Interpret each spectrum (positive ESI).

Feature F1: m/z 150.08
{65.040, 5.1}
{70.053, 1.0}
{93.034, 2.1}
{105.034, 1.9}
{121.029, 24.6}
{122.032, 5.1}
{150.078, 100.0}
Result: Small ions: 93.034 C6H5O+. No formula scored well. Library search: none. It comes off at 457 s.

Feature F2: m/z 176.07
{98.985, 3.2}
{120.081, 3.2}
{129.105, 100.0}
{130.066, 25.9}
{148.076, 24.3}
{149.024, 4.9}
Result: Small ions: 130.066 C9H8N+. Often a marker: 130.066 (indole methylene); isomers are possible. No formula scored well. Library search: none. It comes off at 479 s.

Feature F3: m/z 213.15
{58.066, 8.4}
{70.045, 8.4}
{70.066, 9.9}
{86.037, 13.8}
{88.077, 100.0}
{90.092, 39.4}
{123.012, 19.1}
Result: Small ions: 90.092 C4H12NO+. No formula scored well. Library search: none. It comes off at 484 s.

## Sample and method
Source: Burkholderia_sp
Mass spectrometer: Q Exactive
Study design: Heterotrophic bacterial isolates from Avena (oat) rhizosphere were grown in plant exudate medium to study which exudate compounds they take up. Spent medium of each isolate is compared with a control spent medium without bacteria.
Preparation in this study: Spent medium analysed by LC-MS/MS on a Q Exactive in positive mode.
Sample: material: spent medium; treatment: bacterial isolate incubation in plant exudates; strain: URHA0054; method: Q Exactive, positive mode, LC-MS/MS
Study: Avena isolates exudates uptake
Repository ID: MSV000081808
